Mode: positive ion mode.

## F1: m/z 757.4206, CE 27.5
dominant (70-100%) at m/z 95.0860 [C7H11+], 85.0290 [C4H5O2+], 81.0705 [C6H9+].
major (30-70%) at m/z 595.3556, 551.3337, 293.2832 [C20H37O+], 287.0542 [C15H11O6+], 149.1323 [C11H17+], 137.0594 [C8H9O2+], 127.0392 [C6H7O3+], 123.1169 [C9H15+], 109.1014 [C8H13+], 105.0190 [C3H5O4+], 97.0285 [C5H5O2+], 93.0703 [C7H9+], 91.0546 [C7H7+], 69.0706 [C5H9+], 67.0550 [C5H7+].
minor (10-30%) at m/z 107.0858 [C8H11+], 105.0701 [C8H9+], 83.0859 [C6H11+], 79.0549 [C6H7+].
What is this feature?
Best ion formula, uncertain: C35H65O17+. Confidence 0.67.

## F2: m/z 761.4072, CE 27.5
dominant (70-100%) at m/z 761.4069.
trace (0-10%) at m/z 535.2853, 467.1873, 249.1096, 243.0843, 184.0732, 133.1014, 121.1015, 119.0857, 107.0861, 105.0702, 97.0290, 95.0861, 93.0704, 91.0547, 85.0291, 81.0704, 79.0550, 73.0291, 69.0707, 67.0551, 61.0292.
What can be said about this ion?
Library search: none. No confident formula. Low-mass fragments fit 133.1014 C10H13+, 121.1015 C9H13+, 119.0857 C9H11+, 107.0861 C8H11+, 105.0702 C8H9+, 97.0290 C5H5O2+, 95.0861 C7H11+, 93.0704 C7H9+, 91.0547 C7H7+, 81.0704 C6H9+. Commonly read as 91.0547 (benzyl or tropylium), though other structures fit.

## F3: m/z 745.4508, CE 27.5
dominant (70-100%) at m/z 189.1636 [C14H21+], 109.1015 [C8H13+], 95.0860 [C7H11+].
major (30-70%) at m/z 407.3669 [C30H47+], 217.1949 [C16H25+], 203.1794 [C15H23+], 191.1793 [C14H23+], 177.1637 [C13H21+], 175.1482 [C13H19+], 161.1325 [C12H17+], 147.1166 [C11H15+], 145.0494 [C6H9O4+], 135.1168 [C10H15+], 133.1013 [C10H13+], 121.1013 [C9H13+], 119.0857 [C9H11+], 107.0858 [C8H11+], 105.0702 [C8H9+], 101.0237 [C4H5O3+], 93.0704 [C7H9+], 85.0290 [C4H5O2+], 81.0705 [C6H9+].
Identity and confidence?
Best ion formula, uncertain: C42H65O11+. Confidence 0.63.

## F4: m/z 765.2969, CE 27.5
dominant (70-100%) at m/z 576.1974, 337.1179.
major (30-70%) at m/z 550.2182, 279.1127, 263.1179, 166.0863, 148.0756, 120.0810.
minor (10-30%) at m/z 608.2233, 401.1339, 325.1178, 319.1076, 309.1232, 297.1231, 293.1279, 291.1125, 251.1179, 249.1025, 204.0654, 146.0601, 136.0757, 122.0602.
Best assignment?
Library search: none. No confident formula. Low-mass fragments fit 136.0757 C8H10NO+, 122.0602 C7H8NO+, 120.0810 C8H10N+. Commonly read as 136.0757 (tyrosine immonium), 120.0810 (phenylalanine immonium), though other structures fit.

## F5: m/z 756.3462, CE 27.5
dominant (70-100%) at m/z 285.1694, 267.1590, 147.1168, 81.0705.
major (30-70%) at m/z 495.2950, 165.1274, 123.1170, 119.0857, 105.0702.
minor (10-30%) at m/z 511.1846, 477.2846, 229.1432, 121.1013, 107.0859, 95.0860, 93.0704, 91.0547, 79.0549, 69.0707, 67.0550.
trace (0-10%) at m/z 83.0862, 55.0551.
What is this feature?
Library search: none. No confident formula. Low-mass fragments fit 165.1274 C11H17O+, 147.1168 C11H15+, 123.1170 C9H15+, 121.1013 C9H13+, 119.0857 C9H11+, 107.0859 C8H11+, 105.0702 C8H9+, 95.0860 C7H11+, 93.0704 C7H9+, 91.0547 C7H7+. Commonly read as 91.0547 (benzyl or tropylium), though other structures fit.

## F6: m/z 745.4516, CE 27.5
dominant (70-100%) at m/z 407.3674 [C30H47+], 145.0495 [C6H9O4+], 109.1015 [C8H13+], 95.0860 [C7H11+].
major (30-70%) at m/z 217.1949 [C16H25+], 203.1795 [C15H23+], 191.1795 [C14H23+], 189.1638 [C14H21+], 177.1638 [C13H21+], 161.1325 [C12H17+], 147.1169 [C11H15+], 135.1169 [C10H15+], 133.1013 [C10H13+], 121.1014 [C9H13+], 119.0858 [C9H11+], 107.0858 [C8H11+], 105.0703 [C8H9+], 101.0238 [C4H5O3+], 93.0704 [C7H9+], 85.0290 [C4H5O2+], 81.0706 [C6H9+], 71.0135 [C3H3O2+].
What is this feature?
Best ion formula, uncertain: C42H65O11+. Confidence 0.63.

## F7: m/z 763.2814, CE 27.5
dominant (70-100%) at m/z 148.0756 [C9H10NO+].
major (30-70%) at m/z 713.2450 [C37H37N4O11+ loss of CH6O2], 524.2031 [C27H30N3O8+], 506.1920 [C27H28N3O7+], 474.1656 [C26H24N3O6+], 120.0809 [C8H10N+].
minor (10-30%) at m/z 731.2535, 669.2549, 641.2601, 609.2350, 494.1914 [C26H28N3O7+], 462.1652 [C25H24N3O6+], 456.1558 [C26H22N3O5+], 446.1705 [C25H24N3O5+], 444.1536 [C22H24N2O8+•], 430.1765 [C25H24N3O4+], 428.1607 [C25H22N3O4+], 418.1769 [C24H24N3O4+], 251.1174 [C16H15N2O+], 249.1025 [C16H13N2O+], 136.0756 [C8H10NO+], 122.0602 [C7H8NO+].
Best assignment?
Best ion formula, uncertain: C38H43N4O13+. Confidence 0.59.

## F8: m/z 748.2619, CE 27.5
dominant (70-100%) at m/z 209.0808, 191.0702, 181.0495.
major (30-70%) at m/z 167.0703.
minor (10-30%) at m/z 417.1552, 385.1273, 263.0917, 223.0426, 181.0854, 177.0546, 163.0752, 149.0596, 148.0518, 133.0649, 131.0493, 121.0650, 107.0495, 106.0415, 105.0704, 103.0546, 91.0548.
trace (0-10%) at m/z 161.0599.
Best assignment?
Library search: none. No confident formula. Low-mass fragments fit 121.0650 C8H9O+, 107.0495 C7H7O+, 105.0704 C8H9+, 103.0546 C8H7+, 91.0548 C7H7+.

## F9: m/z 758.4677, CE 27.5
dominant (70-100%) at m/z 81.0705 [C6H9+].
major (30-70%) at m/z 543.3671, 333.2422 [C21H33O3+], 285.1697 [C15H25O5+], 267.1591 [C15H23O4+], 259.2058 [C18H27O+], 147.1168 [C11H15+], 121.1013 [C9H13+], 119.0858 [C9H11+], 107.0859 [C8H11+], 105.0703 [C8H9+], 95.0860 [C7H11+], 93.0704 [C7H9+], 91.0547 [C7H7+], 79.0549 [C6H7+], 67.0550 [C5H7+].
minor (10-30%) at m/z 241.1958 [C18H25+], 165.1275 [C11H17O+], 133.1012 [C10H13+], 123.1171 [C9H15+], 69.0706 [C5H9+], 55.0551 [C4H7+].
Best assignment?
Best ion formula, uncertain: C39H68NO13+. Confidence 0.81.

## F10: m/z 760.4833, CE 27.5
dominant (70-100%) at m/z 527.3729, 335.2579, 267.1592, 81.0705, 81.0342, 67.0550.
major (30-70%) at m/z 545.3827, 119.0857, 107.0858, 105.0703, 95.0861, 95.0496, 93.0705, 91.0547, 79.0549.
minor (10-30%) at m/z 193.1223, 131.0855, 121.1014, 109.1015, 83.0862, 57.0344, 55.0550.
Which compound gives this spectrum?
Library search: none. No confident formula. Low-mass fragments fit 131.0855 C10H11+, 121.1014 C9H13+, 119.0857 C9H11+, 109.1015 C8H13+, 107.0858 C8H11+, 105.0703 C8H9+, 95.0861 C7H11+, 95.0496 C6H7O+, 93.0705 C7H9+, 91.0547 C7H7+. Commonly read as 91.0547 (benzyl or tropylium), though other structures fit.

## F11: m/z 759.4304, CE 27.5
dominant (70-100%) at m/z 127.0391 [C6H7O3+].
major (30-70%) at m/z 191.1794 [C14H23+], 101.0237 [C4H5O3+].
minor (10-30%) at m/z 421.3459 [C30H45O+], 203.1796 [C15H23+], 189.1637 [C14H21+], 159.1168 [C12H15+], 147.1168 [C11H15+], 145.1011 [C11H13+], 145.0495 [C6H9O4+], 135.1168 [C10H15+], 133.1012 [C10H13+], 121.1013 [C9H13+], 119.0857 [C9H11+], 109.1015 [C8H13+], 107.0858 [C8H11+], 105.0703 [C8H9+], 95.0860 [C7H11+], 93.0703 [C7H9+], 85.0290 [C4H5O2+], 81.0705 [C6H9+], 71.0135 [C3H3O2+].
Annotation?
Tentatively CC1(C)CCC2(C(=O)O)CCC3(C)C(=CCC4C5(C)CCC(OC6OC(C(=O)O)C(O)C(OC7OC(CO)C(O)C(O)C7O)C6O)C(C)(C)C5CCC43C)C2C1 or a related isomer (C42H66O14, [M+H-2H2O]+). Confidence 0.50.

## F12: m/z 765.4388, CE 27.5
dominant (70-100%) at m/z 765.4380 [precursor].
trace (0-10%) at m/z 747.4341, 519.2949, 487.2164, 443.1855, 127.0392 [C6H7O3+], 121.1014 [C9H13+], 107.0859 [C8H11+], 97.0287 [C5H5O2+], 95.0860 [C7H11+], 93.0704 [C7H9+], 91.0546 [C7H7+], 91.0395 [C3H7O3+], 81.0705 [C6H9+], 81.0342 [C5H5O+], 79.0550 [C6H7+], 73.0291 [C3H5O2+], 69.0708 [C5H9+], 69.0343 [C4H5O+], 67.0551 [C5H7+], 61.0292 [C2H5O2+], 57.0343 [C3H5O+].
What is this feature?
Likely formula C39H66O13 ([M+Na]+, ion C39H66NaO13+). Confidence 0.81.

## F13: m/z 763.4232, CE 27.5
dominant (70-100%) at m/z 763.4230 [precursor].
minor (10-30%) at m/z 745.4125 [C39H62NaO12+ loss of H2O], 469.2021.
trace (0-10%) at m/z 535.2885 [C27H44NaO9+], 269.1243, 147.1167 [C11H15+], 121.1015 [C9H13+], 107.0861 [C8H11+], 105.0703 [C8H9+], 97.0287 [C5H5O2+], 95.0863 [C7H11+], 93.0705 [C7H9+], 91.0548 [C7H7+], 91.0394 [C3H7O3+], 85.0290 [C4H5O2+], 81.0705 [C6H9+], 79.0548 [C6H7+], 73.0291 [C3H5O2+], 69.0343 [C4H5O+], 67.0550 [C5H7+], 61.0293 [C2H5O2+], 57.0343 [C3H5O+].
What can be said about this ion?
Best ion formula, uncertain: C39H64NaO13+. Confidence 0.56.

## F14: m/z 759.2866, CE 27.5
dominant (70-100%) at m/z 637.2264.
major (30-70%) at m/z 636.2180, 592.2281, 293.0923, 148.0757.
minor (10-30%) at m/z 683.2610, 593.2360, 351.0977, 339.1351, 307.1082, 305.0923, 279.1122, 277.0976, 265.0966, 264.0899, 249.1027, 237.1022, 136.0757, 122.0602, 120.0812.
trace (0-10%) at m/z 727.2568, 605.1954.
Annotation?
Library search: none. Ranked ion formulas (unconfirmed): C39H43N4O12+ (score 0.18, explains 100%). Low-mass fragments fit 136.0757 C8H10NO+, 122.0602 C7H8NO+, 120.0812 C8H10N+. Commonly read as 120.0812 (phenylalanine immonium), though other structures fit.

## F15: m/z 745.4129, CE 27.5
dominant (70-100%) at m/z 745.4125 [precursor].
minor (10-30%) at m/z 467.1888 [C21H32NaO10+].
trace (0-10%) at m/z 519.2940, 249.1099 [C12H18NaO4+], 227.1274 [C12H19O4+], 163.1117 [C11H15O+], 135.1167 [C10H15+], 121.1013 [C9H13+], 107.0857 [C8H11+], 105.0702 [C8H9+], 97.0289 [C5H5O2+], 95.0862 [C7H11+], 93.0705 [C7H9+], 91.0547 [C7H7+], 91.0396 [C3H7O3+], 85.0291 [C4H5O2+], 81.0705 [C6H9+], 79.0549 [C6H7+], 73.0292 [C3H5O2+], 69.0343 [C4H5O+], 67.0550 [C5H7+], 61.0292 [C2H5O2+].
Best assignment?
Likely formula C39H62O12 ([M+Na]+, ion C39H62NaO12+). Confidence 0.78.

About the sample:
Source given for the study: Sesbania cannabina
MS platform: Q Exactive
Study: Reference metabolome of Sesbania cannabina, several tissues, redundant spectra removed
